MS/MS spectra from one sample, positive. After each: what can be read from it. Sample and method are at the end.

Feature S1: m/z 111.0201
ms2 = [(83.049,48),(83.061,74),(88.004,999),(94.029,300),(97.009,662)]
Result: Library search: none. No formula scored well. Observed at 6.5 min.

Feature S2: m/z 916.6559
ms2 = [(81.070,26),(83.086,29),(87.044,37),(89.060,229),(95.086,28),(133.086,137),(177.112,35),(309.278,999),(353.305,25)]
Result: [M+NH4]+ of C46H90O16; probably CCCCCCCCC=CCCCCCCCC(=O)OCCOCCOCCOCCOCCOCCOCCOCCOCCOCCOCCOCCOCCOCCO or a near isomer. Observed at 6.6 min.
Ranked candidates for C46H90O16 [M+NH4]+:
  CCCCCCCCC=CCCCCCCCC(=O)OCCOCCOCCOCCOCCOCCOCCOCCOCCOCCOCCOCCOCCOCCO, p=0.75
  none of these, p=0.25

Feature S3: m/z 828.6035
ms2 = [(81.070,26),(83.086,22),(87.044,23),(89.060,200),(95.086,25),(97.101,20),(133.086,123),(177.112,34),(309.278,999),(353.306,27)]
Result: Tentatively CCCCCCCCC=CCCCCCCCC(=O)OCCOCCOCCOCCOCCOCCOCCOCCOCCOCCOCCOCCO or a related isomer (C42H82O14, [M+NH4]+). Observed at 6.6 min.
Ranked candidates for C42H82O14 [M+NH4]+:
  CCCCCCCCC=CCCCCCCCC(=O)OCCOCCOCCOCCOCCOCCOCCOCCOCCOCCOCCOCCO, p=0.68
  none of these, p=0.32

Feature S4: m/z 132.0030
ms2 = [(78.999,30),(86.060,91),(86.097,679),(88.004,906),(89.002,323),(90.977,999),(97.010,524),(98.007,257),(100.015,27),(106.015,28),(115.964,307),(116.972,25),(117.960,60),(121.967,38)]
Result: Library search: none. No formula scored well. Observed at 6.7 min.

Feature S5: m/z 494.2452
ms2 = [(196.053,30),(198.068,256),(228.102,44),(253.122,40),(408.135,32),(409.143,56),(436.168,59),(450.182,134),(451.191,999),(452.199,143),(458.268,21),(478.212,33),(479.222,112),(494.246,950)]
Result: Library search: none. Ranked ion formulas (unconfirmed): C30H37ClNO3+, score 0.10. Precursor loses C3H6 to 452.199. Observed at 6.7 min.

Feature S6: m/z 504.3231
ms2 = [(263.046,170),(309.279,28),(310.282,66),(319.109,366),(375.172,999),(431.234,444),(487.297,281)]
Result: [M+NH4]+ of C29H43O4P; best candidate, uncertain: CC(C)(C)c1cc2c(c(C(C)(C)C)c1)OP(=O)(O)Oc1c(cc(C(C)(C)C)cc1C(C)(C)C)C2. Observed at 6.8 min.
Ranked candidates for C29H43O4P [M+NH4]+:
  CC(C)(C)c1cc2c(c(C(C)(C)C)c1)OP(=O)(O)Oc1c(cc(C(C)(C)C)cc1C(C)(C)C)C2, p=0.63
  none of these, p=0.37

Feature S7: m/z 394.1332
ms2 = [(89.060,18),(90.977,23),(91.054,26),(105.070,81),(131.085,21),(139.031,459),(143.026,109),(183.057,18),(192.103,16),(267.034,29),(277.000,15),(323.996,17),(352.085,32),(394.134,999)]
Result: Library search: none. Ranked ion formulas (unconfirmed): C21H26Cl2NO2+, score 0.31. Fragments with one fitting formula: 105.070 C8H9+, 91.054 C7H7+. Observed at 6.8 min.

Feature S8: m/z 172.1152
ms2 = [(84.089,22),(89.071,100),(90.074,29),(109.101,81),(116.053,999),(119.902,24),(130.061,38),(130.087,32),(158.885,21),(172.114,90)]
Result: Likely formula C9H17NS ([M+H]+, ion C9H18NS+). Observed at 6.8 min.
Ranked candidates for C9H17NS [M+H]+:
  CC1=NC(CC(C)C)SC1C, p=0.09
  CCC(C)CCCCN=C=S (in silico), p=0.03
  none of these, p=0.88

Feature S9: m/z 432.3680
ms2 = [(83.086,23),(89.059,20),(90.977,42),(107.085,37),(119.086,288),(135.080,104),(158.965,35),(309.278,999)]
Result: Likely formula C24H46O5 ([M+NH4]+, ion C24H50NO5+). Some main peaks are unassigned, so the spectrum may be mixed. Observed at 6.8 min.

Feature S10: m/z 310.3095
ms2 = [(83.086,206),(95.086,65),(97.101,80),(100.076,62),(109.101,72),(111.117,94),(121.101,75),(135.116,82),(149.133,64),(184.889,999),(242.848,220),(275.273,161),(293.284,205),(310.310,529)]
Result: Composition C20H40NO+; not identified further. A better scan would help confirm this. Some main peaks are unassigned, so the spectrum may be mixed. Observed at 6.9 min.

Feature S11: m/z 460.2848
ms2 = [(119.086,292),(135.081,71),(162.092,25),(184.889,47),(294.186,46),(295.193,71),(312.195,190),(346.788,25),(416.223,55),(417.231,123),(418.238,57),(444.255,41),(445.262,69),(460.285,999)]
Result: Ion formula probably C30H38NO3+. A better scan would help confirm this. Observed at 6.9 min.

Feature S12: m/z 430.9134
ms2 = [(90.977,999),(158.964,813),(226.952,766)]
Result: Reads as salt cluster ion (C6H6O12Na7+). Observed at 6.9 min.

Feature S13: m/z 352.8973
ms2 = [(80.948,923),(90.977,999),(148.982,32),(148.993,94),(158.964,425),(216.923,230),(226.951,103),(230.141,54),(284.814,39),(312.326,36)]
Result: Likely inorganic or metal-containing ion. Observed at 7.0 min.

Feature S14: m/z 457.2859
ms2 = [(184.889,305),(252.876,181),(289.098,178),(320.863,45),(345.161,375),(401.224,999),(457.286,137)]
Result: Ion formula probably C28H42O3P+. A better scan would help confirm this. Observed at 7.0 min.
Ranked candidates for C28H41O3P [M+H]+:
  CC(C)(C)c1cc(C(C)(C)C)c2op(O)oc3c(C(C)(C)C)cc(C(C)(C)C)cc3c2c1, p=0.17
  none of these, p=0.83

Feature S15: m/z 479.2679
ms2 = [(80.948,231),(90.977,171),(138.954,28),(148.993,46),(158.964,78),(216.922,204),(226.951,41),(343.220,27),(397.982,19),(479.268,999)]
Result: Ion formula probably C28H41NaO3P+. Another ion of the same compound would help confirm this. Observed at 7.0 min.

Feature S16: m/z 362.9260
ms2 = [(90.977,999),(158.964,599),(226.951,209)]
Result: Likely inorganic or metal-containing ion. Observed at 7.0 min.

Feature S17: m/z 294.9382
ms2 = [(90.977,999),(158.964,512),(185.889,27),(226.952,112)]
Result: Likely inorganic or metal-containing ion. Observed at 7.0 min.

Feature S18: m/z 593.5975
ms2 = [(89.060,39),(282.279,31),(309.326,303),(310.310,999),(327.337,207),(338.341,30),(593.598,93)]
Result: [M+H]+ of C38H76N2O2; probably CCCCCCCCCCCCCCCCCC(=O)NCCNC(=O)CCCCCCCCCCCCCCCCC or a near isomer. Class: Fatty Acyls. Observed at 7.2 min.
Ranked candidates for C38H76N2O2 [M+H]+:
  CCCCCCCCCCCCCCCCCC(=O)NCCNC(=O)CCCCCCCCCCCCCCCCC, p=0.75
  none of these, p=0.25

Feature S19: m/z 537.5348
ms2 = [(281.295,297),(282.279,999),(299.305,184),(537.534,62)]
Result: [M+H]+ of C34H68N2O2; probably N-[2-(hexadecanoylamino)ethyl]hexadecanamide, CCCCCCCCCCCCCCCC(=O)NCCNC(=O)CCCCCCCCCCCCCCC or a near isomer. Class: Fatty Acyls. Observed at 7.2 min.
Ranked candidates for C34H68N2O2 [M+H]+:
  N-[2-(hexadecanoylamino)ethyl]hexadecanamide, CCCCCCCCCCCCCCCC(=O)NCCNC(=O)CCCCCCCCCCCCCCC, p=0.73
  2-hexyl-N-[2-(2-hexyldecanoylamino)ethyl]decanamide, CCCCCCCCC(CCCCCC)C(=O)NCCNC(=O)C(CCCCCC)CCCCCCCC, p=0.04
  none of these, p=0.23

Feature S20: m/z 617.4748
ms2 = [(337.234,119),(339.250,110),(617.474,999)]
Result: Ion formula probably C36H66NaO6+. Observed at 7.2 min.

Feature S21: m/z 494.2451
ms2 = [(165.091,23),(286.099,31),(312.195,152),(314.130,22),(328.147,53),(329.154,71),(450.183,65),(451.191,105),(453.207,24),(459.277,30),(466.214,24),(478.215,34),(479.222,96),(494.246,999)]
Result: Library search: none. Ranked ion formulas (unconfirmed): C30H37ClNO3+, score 0.10. Precursor loses C2H4 to 466.214. Observed at 7.2 min.

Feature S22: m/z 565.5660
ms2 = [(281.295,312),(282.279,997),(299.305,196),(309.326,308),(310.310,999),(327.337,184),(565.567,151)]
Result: [M+H]+ of C36H72N2O2; probably N-[2-(hexadecanoylamino)ethyl]octadecanamide, CCCCCCCCCCCCCCCCCC(=O)NCCNC(=O)CCCCCCCCCCCCCCC or a near isomer. Class: Fatty Acyls. Observed at 7.2 min.
Ranked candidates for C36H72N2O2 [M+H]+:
  N-[2-(hexadecanoylamino)ethyl]octadecanamide, CCCCCCCCCCCCCCCCCC(=O)NCCNC(=O)CCCCCCCCCCCCCCC, p=0.73
  none of these, p=0.27

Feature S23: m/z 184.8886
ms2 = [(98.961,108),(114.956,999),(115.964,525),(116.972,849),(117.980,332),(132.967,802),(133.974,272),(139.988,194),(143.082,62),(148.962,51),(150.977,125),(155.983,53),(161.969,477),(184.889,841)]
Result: Likely inorganic or metal-containing ion. Observed at 7.2 min.

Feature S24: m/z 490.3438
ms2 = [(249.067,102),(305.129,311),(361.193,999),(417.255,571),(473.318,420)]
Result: Ion formula probably C29H49NO3P+. Class: Benzene and substituted derivatives. Observed at 7.3 min.
Ranked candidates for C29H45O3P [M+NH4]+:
  bis(2,4-ditert-butylphenyl) methyl phosphite, COP(Oc1ccc(C(C)(C)C)cc1C(C)(C)C)Oc1ccc(C(C)(C)C)cc1C(C)(C)C, p=0.30
  CC(C)(C)c1ccc(OP(C)(=O)Oc2ccc(C(C)(C)C)cc2C(C)(C)C)c(C(C)(C)C)c1, p=0.11
  none of these, p=0.59

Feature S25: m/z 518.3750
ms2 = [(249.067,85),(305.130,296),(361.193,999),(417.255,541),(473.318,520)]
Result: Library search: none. Ranked ion formulas (unconfirmed): C31H53NO3P+, score 0.24. Precursor loses C2H7N to 473.318. Observed at 7.3 min.

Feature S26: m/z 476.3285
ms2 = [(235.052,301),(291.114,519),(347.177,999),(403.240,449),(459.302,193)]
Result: [M+NH4]+ of C28H43O3P; best candidate, uncertain: bis(2,4-ditert-butylphenyl) hydrogen phosphite, CC(C)(C)c1ccc(OP(O)Oc2ccc(C(C)(C)C)cc2C(C)(C)C)c(C(C)(C)C)c1. Class: Benzene and substituted derivatives. Observed at 7.4 min.
Ranked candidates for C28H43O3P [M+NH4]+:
  bis(2,4-ditert-butylphenyl) hydrogen phosphite, CC(C)(C)c1ccc(OP(O)Oc2ccc(C(C)(C)C)cc2C(C)(C)C)c(C(C)(C)C)c1, p=0.57
  none of these, p=0.43

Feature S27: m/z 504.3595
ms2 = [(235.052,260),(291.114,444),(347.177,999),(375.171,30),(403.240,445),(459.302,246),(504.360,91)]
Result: [M+NH4]+ of C30H47O3P; best candidate, uncertain: bis(2,4-ditert-butylphenyl) ethyl phosphite, CCOP(Oc1ccc(C(C)(C)C)cc1C(C)(C)C)Oc1ccc(C(C)(C)C)cc1C(C)(C)C. Observed at 7.4 min.
Ranked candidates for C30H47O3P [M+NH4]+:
  bis(2,4-ditert-butylphenyl) ethyl phosphite, CCOP(Oc1ccc(C(C)(C)C)cc1C(C)(C)C)Oc1ccc(C(C)(C)C)cc1C(C)(C)C, p=0.63
  none of these, p=0.37

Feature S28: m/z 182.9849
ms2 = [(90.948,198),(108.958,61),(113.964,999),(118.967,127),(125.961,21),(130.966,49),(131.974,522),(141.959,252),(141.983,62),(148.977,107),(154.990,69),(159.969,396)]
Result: Likely inorganic or metal-containing ion. Observed at 7.4 min.

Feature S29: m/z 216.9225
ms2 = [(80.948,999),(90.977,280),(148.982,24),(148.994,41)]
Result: Reads as salt cluster ion (C2H2O4ClNa4+). Observed at 7.5 min.

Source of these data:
Organism: Homo sapiens
MS platform: Q Exactive
Material: tooth powder
Extract: methanol-water (1:1)
Method: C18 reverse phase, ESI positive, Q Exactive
Clinical group: no disease reported
Title: phase2 1000 teeth
Keywords: Teeth, Stains
